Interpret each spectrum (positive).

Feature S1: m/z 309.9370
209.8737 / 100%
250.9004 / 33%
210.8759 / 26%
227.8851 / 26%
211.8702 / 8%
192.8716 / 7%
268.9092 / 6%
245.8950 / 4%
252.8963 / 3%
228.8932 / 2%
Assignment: Likely inorganic or metal-containing ion. Observed at 13.9 min. CE 15.

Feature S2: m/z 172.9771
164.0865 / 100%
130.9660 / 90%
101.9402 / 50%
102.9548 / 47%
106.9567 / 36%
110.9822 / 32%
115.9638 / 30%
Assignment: Likely inorganic or metal-containing ion. A better scan would help confirm this. The spectrum may be mixed. Observed at 14.0 min. CE 15.

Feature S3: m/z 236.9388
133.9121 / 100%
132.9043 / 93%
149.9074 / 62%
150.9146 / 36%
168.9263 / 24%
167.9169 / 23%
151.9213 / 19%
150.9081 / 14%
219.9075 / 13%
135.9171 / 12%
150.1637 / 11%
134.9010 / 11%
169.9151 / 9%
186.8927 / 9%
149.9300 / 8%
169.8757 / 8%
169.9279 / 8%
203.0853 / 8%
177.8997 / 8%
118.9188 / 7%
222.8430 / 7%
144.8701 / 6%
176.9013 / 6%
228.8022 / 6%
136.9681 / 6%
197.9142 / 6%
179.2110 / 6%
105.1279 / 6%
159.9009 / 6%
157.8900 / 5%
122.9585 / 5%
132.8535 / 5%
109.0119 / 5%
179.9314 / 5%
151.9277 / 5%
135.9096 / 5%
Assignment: Likely inorganic or metal-containing ion. Observed at 14.1 min. CE 15.

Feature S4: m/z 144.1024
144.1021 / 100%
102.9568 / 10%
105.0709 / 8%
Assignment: Best ion formula, uncertain: C7H14NO2+. A better scan would help confirm this. Observed at 14.1 min. CE 15.

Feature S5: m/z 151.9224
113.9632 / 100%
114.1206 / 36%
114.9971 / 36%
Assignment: Likely inorganic or metal-containing ion. A better scan would help confirm this. Observed at 14.2 min. CE 15.

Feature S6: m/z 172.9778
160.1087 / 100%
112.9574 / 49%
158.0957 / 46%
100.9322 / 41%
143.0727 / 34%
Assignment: Likely inorganic or metal-containing ion. A better scan would help confirm this. The spectrum may be mixed. Observed at 14.3 min. CE 15.

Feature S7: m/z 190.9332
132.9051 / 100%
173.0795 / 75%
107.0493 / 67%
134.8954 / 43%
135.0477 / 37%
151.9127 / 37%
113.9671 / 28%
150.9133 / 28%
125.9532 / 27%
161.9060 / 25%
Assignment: Likely inorganic or metal-containing ion. A better scan would help confirm this. Observed at 14.4 min. CE 15.

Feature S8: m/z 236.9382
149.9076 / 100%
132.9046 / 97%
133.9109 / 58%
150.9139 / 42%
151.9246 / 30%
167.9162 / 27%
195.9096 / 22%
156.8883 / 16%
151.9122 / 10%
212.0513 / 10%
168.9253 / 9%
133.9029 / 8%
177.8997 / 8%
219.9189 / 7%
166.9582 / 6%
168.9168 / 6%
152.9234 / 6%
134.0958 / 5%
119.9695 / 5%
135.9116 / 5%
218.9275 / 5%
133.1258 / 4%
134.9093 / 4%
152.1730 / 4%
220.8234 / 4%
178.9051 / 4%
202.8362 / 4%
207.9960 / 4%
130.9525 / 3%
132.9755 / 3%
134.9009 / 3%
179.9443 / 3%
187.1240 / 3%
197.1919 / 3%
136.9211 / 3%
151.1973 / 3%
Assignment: Likely inorganic or metal-containing ion. Observed at 14.5 min. CE 15.

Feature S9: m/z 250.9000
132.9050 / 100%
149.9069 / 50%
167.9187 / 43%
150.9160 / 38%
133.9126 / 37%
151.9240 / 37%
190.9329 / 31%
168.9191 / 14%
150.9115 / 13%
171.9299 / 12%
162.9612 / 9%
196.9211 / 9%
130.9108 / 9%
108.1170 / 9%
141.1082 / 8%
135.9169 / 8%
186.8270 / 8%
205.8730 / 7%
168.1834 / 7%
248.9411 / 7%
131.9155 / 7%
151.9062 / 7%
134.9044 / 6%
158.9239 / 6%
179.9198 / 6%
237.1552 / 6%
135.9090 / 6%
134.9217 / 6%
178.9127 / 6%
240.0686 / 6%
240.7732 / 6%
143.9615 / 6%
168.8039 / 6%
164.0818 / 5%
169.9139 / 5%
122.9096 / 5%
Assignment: Likely inorganic or metal-containing ion. A better scan would help confirm this. Observed at 14.6 min. CE 15.

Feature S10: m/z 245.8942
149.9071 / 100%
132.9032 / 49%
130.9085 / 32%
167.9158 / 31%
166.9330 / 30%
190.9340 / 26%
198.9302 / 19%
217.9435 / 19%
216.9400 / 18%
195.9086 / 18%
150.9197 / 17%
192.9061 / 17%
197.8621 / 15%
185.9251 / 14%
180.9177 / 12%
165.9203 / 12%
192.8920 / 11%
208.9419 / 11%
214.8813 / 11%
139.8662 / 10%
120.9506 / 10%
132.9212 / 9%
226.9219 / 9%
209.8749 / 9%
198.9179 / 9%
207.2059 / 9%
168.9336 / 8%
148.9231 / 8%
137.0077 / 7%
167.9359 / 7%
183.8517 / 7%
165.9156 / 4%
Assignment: Likely inorganic or metal-containing ion. A better scan would help confirm this. Observed at 14.7 min. CE 15.

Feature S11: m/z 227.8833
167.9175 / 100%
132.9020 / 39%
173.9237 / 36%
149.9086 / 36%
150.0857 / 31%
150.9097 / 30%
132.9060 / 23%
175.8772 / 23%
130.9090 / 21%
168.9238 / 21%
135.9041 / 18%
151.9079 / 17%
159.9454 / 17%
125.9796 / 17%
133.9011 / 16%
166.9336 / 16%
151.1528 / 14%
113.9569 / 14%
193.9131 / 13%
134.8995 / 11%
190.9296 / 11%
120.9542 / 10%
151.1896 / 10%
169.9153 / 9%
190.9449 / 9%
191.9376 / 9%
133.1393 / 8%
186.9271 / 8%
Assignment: Likely inorganic or metal-containing ion. A better scan would help confirm this. The spectrum may be mixed. Observed at 14.8 min. CE 15.

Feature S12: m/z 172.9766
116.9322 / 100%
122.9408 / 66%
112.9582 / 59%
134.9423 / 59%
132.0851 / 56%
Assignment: Likely inorganic or metal-containing ion. A better scan would help confirm this. The spectrum may be mixed. Observed at 14.8 min. CE 15.

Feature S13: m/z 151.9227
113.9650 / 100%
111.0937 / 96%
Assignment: Likely inorganic or metal-containing ion. A better scan would help confirm this. Observed at 14.9 min. CE 15.

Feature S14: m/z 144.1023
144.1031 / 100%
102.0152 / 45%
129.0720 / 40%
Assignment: Best ion formula, uncertain: C7H14NO2+. A better scan would help confirm this. Observed at 15.0 min. CE 15.

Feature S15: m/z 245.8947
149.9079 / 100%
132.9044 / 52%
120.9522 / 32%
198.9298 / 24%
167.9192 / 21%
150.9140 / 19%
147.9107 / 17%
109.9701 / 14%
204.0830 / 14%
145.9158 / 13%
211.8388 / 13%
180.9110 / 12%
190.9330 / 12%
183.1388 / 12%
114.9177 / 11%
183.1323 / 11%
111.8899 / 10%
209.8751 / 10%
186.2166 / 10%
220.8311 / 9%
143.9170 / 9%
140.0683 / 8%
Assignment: Likely inorganic or metal-containing ion. A better scan would help confirm this. Observed at 15.0 min. CE 15.

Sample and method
Acquired on: Waters SYNAPT G2-S
